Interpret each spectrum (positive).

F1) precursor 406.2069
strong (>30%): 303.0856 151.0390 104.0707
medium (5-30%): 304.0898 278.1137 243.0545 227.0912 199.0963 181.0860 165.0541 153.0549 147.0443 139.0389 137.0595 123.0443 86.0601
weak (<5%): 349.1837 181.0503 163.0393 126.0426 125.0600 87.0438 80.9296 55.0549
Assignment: Low-mass fragments fit 153.0549 C8H9O3+, 123.0443 C7H7O2+, 104.0707 C4H10NO2+, 86.0601 C4H8NO+. Formula: undetermined. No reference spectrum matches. Eluted at 83 s.

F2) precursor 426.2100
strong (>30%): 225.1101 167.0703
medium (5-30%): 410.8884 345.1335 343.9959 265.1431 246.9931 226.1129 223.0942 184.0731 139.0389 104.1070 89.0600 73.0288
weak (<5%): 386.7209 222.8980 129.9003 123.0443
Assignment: Likely formula C21H28O8 ([M+NH4]+, ion C21H32NO8+). Eluted at 84 s.
Annotated peaks: 345.1335 C19H21O6+ loss of C2H11NO2; 265.1431 C15H21O4+; 167.0703 C9H11O3+; 139.0389 C7H7O3+; 123.0443 C7H7O2+; 89.0600 C4H9O2+; 73.0288 C3H5O2+

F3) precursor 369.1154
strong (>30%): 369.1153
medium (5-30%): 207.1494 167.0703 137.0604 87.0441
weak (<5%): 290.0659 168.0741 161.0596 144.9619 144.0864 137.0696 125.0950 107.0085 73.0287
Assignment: Ion formula probably C15H22NaO9+. Eluted at 89 s.
Annotated peaks: 369.1153 C15H22NaO9+ precursor; 167.0703 C9H11O3+; 161.0596 C10H9O2+; 137.0604 C8H9O2+; 87.0441 C4H7O2+; 73.0287 C3H5O2+
Chance of each structure for C15H22O9 [M+Na]+: aucubin, OCC1=CC(O)C2C=COC(OC3OC(CO)C(O)C(O)C3O)C12 0.43; other 0.57

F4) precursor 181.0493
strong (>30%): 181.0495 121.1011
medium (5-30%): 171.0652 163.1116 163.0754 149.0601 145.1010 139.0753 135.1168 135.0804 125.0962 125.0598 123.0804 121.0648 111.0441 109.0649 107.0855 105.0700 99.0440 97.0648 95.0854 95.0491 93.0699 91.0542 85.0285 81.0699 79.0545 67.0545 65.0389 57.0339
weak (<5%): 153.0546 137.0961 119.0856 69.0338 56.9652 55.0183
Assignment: The ion is C9H9O4+. Possibly formed in the source. Eluted at 114 s.

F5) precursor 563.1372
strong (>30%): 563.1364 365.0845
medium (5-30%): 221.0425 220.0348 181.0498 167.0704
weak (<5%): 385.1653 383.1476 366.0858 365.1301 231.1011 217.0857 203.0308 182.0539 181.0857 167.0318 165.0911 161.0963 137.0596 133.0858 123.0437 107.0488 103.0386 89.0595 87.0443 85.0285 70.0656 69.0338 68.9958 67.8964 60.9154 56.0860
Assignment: Tentatively COc1cc(C(=O)OCC2OC(Oc3c(OC)cc(C(=O)O)cc3OC)C(O)C(O)C2O)cc(OC)c1O or a related isomer (C24H28O14, [M+Na]+). Eluted at 122 s.
Annotated peaks: 563.1364 C24H28NaO14+ precursor; 365.0845 C15H18NaO9+; 231.1011 C14H15O3+; 221.0425 C9H10NaO5+; 220.0348 C9H9NaO5+•; 217.0857 C13H13O3+; 203.0308 C9H8NaO4+; 181.0498 C9H9O4+; 167.0704 C9H11O3+
Chance of each structure for C24H28O14 [M+Na]+: COc1cc(C(=O)OCC2OC(Oc3c(OC)cc(C(=O)O)cc3OC)C(O)C(O)C2O)cc(OC)c1O 0.58; COc1cc(C(=O)OCC2OC(OC(=O)c3cc(OC)c(O)c(OC)c3)C(O)C(O)C2O)cc(OC)c1O 0.12; other 0.30

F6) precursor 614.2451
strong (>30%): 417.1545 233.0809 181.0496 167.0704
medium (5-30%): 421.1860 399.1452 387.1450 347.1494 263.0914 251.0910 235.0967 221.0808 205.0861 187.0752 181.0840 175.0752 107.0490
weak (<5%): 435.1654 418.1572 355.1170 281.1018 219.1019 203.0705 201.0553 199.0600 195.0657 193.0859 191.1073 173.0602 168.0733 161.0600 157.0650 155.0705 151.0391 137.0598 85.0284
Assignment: Tentatively COc1cc(C(=O)C2COC(c3cc(OC)c(OC4OC(CO)C(O)C(O)C4O)c(OC)c3)C2CO)cc(OC)c1O or a related isomer (C28H36O14, [M+NH4]+). Class: Lignan glycosides. Eluted at 127 s.
Annotated peaks: 435.1654 C22H27O9+; 421.1860 C22H29O8+; 417.1545 C22H25O8+; 387.1450 C21H23O7+; 347.1494 C19H23O6+; 281.1018 C14H17O6+; 263.0914 C14H15O5+; 251.0910 C13H15O5+; 235.0967 C13H15O4+; 233.0809 C13H13O4+; 221.0808 C12H13O4+; 219.1019 C13H15O3+; 205.0861 C12H13O3+; 187.0752 C12H11O2+; 181.0496 C9H9O4+; 175.0752 C11H11O2+; 167.0704 C9H11O3+; 155.0705 C8H11O3+; 137.0598 C8H9O2+; 107.0490 C7H7O+

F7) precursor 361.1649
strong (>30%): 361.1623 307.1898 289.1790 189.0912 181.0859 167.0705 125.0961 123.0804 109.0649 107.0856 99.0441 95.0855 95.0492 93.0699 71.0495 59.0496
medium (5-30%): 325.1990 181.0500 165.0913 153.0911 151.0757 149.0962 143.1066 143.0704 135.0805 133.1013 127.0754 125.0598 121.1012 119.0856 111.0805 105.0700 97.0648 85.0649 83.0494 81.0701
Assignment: The ion is C20H25O6+. This scan alone may not settle the call. Eluted at 152 s.
Annotated peaks: 361.1623 C20H25O6+ precursor; 289.1790 C18H25O3+ loss of C2O3; 189.0912 C12H13O2+; 181.0859 C10H13O3+; 181.0500 C9H9O4+; 167.0705 C9H11O3+; 165.0913 C10H13O2+; 153.0911 C9H13O2+; 151.0757 C9H11O2+; 149.0962 C10H13O+; 143.1066 C8H15O2+; 143.0704 C7H11O3+; 135.0805 C9H11O+; 133.1013 C10H13+; 127.0754 C7H11O2+; 125.0961 C8H13O+; 125.0598 C7H9O2+; 123.0804 C8H11O+; 121.1012 C9H13+; 119.0856 C9H11+; 111.0805 C7H11O+; 109.0649 C7H9O+; 107.0856 C8H11+; 105.0700 C8H9+; 99.0441 C5H7O2+; 97.0648 C6H9O+; 95.0855 C7H11+; 95.0492 C6H7O+; 93.0699 C7H9+; 85.0649 C5H9O+; 83.0494 C5H7O+; 81.0701 C6H9+; 71.0495 C4H7O+; 59.0496 C3H7O+

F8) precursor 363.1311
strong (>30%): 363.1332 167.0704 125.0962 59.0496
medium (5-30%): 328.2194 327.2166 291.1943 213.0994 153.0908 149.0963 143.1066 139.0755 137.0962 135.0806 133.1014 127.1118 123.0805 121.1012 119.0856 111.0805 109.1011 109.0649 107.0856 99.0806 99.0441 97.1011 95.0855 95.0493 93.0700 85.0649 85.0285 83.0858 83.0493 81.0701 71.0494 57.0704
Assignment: Ion formula probably C19H20N2NaO4+. Another ion of the same compound would help confirm this. Eluted at 162 s.
Annotated peaks: 363.1332 C19H20N2NaO4+ precursor; 213.0994 C11H14N2NaO+; 167.0704 C9H11O3+; 153.0908 C9H13O2+; 149.0963 C10H13O+; 143.1066 C8H15O2+; 139.0755 C8H11O2+; 137.0962 C9H13O+; 135.0806 C9H11O+; 133.1014 C10H13+; 127.1118 C8H15O+; 125.0962 C8H13O+; 123.0805 C8H11O+; 121.1012 C9H13+; 119.0856 C9H11+; 111.0805 C7H11O+; 109.1011 C8H13+; 109.0649 C7H9O+; 107.0856 C8H11+; 99.0806 C6H11O+; 99.0441 C5H7O2+; 97.1011 C7H13+; 95.0855 C7H11+; 95.0493 C6H7O+; 93.0700 C7H9+; 85.0649 C5H9O+; 85.0285 C4H5O2+; 83.0858 C6H11+; 83.0493 C5H7O+; 81.0701 C6H9+; 71.0494 C4H7O+; 59.0496 C3H7O+; 57.0704 C4H9+

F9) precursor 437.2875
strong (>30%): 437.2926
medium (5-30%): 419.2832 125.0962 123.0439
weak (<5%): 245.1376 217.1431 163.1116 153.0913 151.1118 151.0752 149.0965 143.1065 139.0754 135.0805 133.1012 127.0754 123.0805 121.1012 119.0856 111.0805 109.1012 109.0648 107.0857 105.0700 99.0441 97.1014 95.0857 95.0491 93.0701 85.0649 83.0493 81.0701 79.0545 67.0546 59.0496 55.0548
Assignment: Low-mass fragments fit 149.0965 C10H13O+, 133.1012 C10H13+, 121.1012 C9H13+, 119.0856 C9H11+, 109.1012 C8H13+, 107.0857 C8H11+, 105.0700 C8H9+, 97.1014 C7H13+, 95.0857 C7H11+, 93.0701 C7H9+, 85.0649 C5H9O+, 83.0493 C5H7O+, 81.0701 C6H9+, 79.0545 C6H7+, 67.0546 C5H7+, 59.0496 C3H7O+, 55.0548 C4H7+. Formula: undetermined. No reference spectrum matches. Eluted at 171 s.

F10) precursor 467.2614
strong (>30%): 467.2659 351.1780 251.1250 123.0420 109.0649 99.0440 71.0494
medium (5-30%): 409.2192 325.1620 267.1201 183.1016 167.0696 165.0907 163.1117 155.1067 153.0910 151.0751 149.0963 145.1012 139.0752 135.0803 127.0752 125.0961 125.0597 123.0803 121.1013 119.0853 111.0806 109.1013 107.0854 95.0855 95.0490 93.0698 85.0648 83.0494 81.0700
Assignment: Low-mass fragments fit 149.0963 C10H13O+, 145.1012 C11H13+, 121.1013 C9H13+, 119.0853 C9H11+, 111.0806 C7H11O+, 109.1013 C8H13+, 107.0854 C8H11+, 95.0855 C7H11+, 93.0698 C7H9+, 83.0494 C5H7O+, 81.0700 C6H9+, 71.0494 C4H7O+. Formula: undetermined. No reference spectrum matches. Eluted at 187 s.

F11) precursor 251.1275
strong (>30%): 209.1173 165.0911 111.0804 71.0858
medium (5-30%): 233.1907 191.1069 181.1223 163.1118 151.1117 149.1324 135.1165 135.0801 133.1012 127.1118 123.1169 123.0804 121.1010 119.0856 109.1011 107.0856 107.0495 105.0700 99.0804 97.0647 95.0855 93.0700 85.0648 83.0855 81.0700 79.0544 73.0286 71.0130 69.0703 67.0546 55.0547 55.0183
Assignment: Likely formula C14H18O4 ([M+H]+, ion C14H19O4+). Eluted at 226 s.
Annotated peaks: 209.1173 C12H17O3+ loss of C2H2O; 191.1069 C12H15O2+ loss of C2H4O2; 181.1223 C11H17O2+ loss of C3H2O2; 165.0911 C10H13O2+ loss of C4H6O2; 163.1118 C11H15O+ loss of C3H4O3; 151.1117 C10H15O+; 149.1324 C11H17+; 135.1165 C10H15+; 135.0801 C9H11O+; 133.1012 C10H13+; 127.1118 C8H15O+; 123.1169 C9H15+; 123.0804 C8H11O+; 121.1010 C9H13+; 119.0856 C9H11+; 111.0804 C7H11O+; 109.1011 C8H13+; 107.0856 C8H11+; 107.0495 C7H7O+; 105.0700 C8H9+; 99.0804 C6H11O+; 97.0647 C6H9O+; 95.0855 C7H11+; 93.0700 C7H9+; 85.0648 C5H9O+; 83.0855 C6H11+; 81.0700 C6H9+; 79.0544 C6H7+; 73.0286 C3H5O2+; 71.0858 C5H11+; 71.0130 C3H3O2+; 69.0703 C5H9+; 67.0546 C5H7+; 55.0547 C4H7+; 55.0183 C3H3O+

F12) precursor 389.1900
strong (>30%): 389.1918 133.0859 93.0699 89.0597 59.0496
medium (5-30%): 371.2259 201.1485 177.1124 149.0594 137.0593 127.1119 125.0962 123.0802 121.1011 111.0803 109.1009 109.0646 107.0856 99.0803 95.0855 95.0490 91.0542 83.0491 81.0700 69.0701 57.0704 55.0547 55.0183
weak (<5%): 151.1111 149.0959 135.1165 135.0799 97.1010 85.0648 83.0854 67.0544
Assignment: Low-mass fragments fit 135.1165 C10H15+, 127.1119 C8H15O+, 125.0962 C8H13O+, 121.1011 C9H13+, 109.1009 C8H13+, 107.0856 C8H11+, 97.1010 C7H13+, 95.0855 C7H11+, 93.0699 C7H9+, 91.0542 C7H7+, 89.0597 C4H9O2+, 83.0854 C6H11+, 81.0700 C6H9+, 69.0701 C5H9+, 67.0544 C5H7+, 59.0496 C3H7O+, 57.0704 C4H9+, 55.0547 C4H7+, 55.0183 C3H3O+. Possible markers: 91.0542 (benzyl or tropylium), 89.0597 (polyethylene glycol unit). Formula: undetermined. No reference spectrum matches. Eluted at 240 s.

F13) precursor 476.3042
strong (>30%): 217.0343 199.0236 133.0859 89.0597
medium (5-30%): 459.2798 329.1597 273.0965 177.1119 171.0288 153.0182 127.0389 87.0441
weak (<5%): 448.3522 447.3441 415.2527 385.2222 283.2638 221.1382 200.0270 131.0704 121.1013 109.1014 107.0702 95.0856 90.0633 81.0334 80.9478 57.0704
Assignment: [M+NH4]+ of C20H42O11, probably decaethylene glycol, OCCOCCOCCOCCOCCOCCOCCOCCOCCOCCO. Eluted at 327 s.
Annotated peaks: 459.2798 C20H43O11+ loss of NH3; 217.0343 C8H9O7+; 199.0236 C8H7O6+; 177.1119 C8H17O4+ (*CCOCCOCCOCCO); 171.0288 C7H7O5+; 153.0182 C7H5O4+; 133.0859 C6H13O3+ (*CCOCCOCCO); 127.0389 C6H7O3+; 89.0597 C4H9O2+ (*CCOCCO); 87.0441 C4H7O2+; 81.0334 C5H5O+; 57.0704 C4H9+
Chance of each structure for C20H42O11 [M+NH4]+: decaethylene glycol, OCCOCCOCCOCCOCCOCCOCCOCCOCCOCCO 0.83; other 0.17

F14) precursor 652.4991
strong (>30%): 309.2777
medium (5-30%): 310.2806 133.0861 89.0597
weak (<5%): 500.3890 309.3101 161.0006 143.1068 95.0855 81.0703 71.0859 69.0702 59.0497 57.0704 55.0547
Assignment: Tentatively CCCCCCCCC=CCCCCCCCC(=O)OCCOCCOCCOCCOCCOCCOCCOCCO or a related isomer (C34H66O10, [M+NH4]+). Eluted at 340 s.
Annotated peaks: 309.2777 C20H37O2+; 143.1068 C8H15O2+; 95.0855 C7H11+; 71.0859 C5H11+
Chance of each structure for C34H66O10 [M+NH4]+: CCCCCCCCC=CCCCCCCCC(=O)OCCOCCOCCOCCOCCOCCOCCOCCO 0.58; other 0.42

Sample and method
Source given for the study: environmental samples
Mass spectrometer: Q Exactive
Preparation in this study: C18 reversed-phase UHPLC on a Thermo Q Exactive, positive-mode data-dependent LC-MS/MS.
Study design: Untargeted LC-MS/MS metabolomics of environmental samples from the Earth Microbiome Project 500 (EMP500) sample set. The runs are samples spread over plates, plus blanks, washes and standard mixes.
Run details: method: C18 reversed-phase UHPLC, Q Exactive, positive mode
Study: EMP 500 Metabolomics
MassIVE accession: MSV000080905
